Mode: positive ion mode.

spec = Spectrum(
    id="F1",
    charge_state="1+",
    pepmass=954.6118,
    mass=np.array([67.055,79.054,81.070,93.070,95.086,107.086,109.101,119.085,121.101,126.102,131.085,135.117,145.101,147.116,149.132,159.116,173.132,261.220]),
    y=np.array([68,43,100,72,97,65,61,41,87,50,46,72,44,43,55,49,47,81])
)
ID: Low-mass fragments fit 147.116 C11H15+, 135.117 C10H15+, 131.085 C10H11+, 121.101 C9H13+, 119.085 C9H11+, 109.101 C8H13+, 107.086 C8H11+, 95.086 C7H11+, 93.070 C7H9+, 81.070 C6H9+, 79.054 C6H7+, 67.055 C5H7+. RT = 491 s

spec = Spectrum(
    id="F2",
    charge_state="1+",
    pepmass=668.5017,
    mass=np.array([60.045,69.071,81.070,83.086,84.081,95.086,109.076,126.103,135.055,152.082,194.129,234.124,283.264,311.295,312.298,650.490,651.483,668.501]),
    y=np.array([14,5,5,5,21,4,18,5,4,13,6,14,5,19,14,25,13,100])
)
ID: Low-mass fragments fit 152.082 C7H10N3O+, 109.076 C6H9N2+, 95.086 C7H11+, 84.081 C5H10N+, 83.086 C6H11+, 81.070 C6H9+. RT = 492 s

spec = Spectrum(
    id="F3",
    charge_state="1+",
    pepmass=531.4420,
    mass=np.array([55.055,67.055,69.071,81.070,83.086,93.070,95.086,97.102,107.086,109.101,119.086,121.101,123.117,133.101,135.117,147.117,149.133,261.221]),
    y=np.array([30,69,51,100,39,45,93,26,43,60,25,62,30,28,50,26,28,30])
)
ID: Low-mass fragments fit 149.133 C11H17+, 147.117 C11H15+, 135.117 C10H15+, 133.101 C10H13+, 123.117 C9H15+, 121.101 C9H13+, 119.086 C9H11+, 109.101 C8H13+, 107.086 C8H11+, 97.102 C7H13+, 95.086 C7H11+, 93.070 C7H9+, 83.086 C6H11+, 81.070 C6H9+, 69.071 C5H9+, 67.055 C5H7+. RT = 493 s

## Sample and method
Sample origin: Euphorbiaceae
Mass spectrometer: Q-Exactive Plus
Preparation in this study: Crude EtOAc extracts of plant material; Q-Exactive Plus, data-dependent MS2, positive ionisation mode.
Study design: A collection of crude ethyl acetate extracts from New Caledonian Euphorbiaceae plant species, profiled by untargeted LC-MS/MS for natural product discovery and molecular networking. Each run is a different plant sample, so there is no designed comparison between conditions.
This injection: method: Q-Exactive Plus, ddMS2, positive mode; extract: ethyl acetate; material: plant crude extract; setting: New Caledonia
Project: New Caledonian Euphorbiaceae part1
